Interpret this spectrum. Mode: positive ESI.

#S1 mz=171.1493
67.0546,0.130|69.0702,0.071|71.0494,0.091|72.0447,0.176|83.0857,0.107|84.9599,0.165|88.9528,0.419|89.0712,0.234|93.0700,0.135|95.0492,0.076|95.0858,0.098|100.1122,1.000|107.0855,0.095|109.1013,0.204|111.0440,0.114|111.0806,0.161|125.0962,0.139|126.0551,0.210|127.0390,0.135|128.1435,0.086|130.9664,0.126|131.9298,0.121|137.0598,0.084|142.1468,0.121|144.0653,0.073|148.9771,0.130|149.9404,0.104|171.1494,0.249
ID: Ion C9H19N2O+, likely [M+H]+ of C9H18N2O; structure open. Confidence 0.79. Observed at 2.7 min.
Fragment ions: 67.0546 C5H7+ | 69.0702 C5H9+ | 71.0494 C4H7O+ | 72.0447 C3H6NO+ loss of C6H13N | 83.0857 C6H11+ loss of C3H8N2O | 89.0712 C3H9N2O+ loss of C6H10 | 93.0700 C7H9+ loss of C2H10N2O | 95.0858 C7H11+ loss of C2H8N2O | 100.1122 C6H14N+ loss of C3H5NO | 107.0855 C8H11+ loss of CH8N2O | 109.1013 C8H13+ loss of CH6N2O | 111.0806 C7H11O+ loss of C2H8N2 | 125.0962 C8H13O+ loss of CH6N2 | 128.1435 C8H18N+ loss of HNCO | 171.1494 precursor

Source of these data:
Organism: Homo sapiens
Instrument: Q Exactive
Material: human milk
Keywords: Human milk, Breastmilk
Accession: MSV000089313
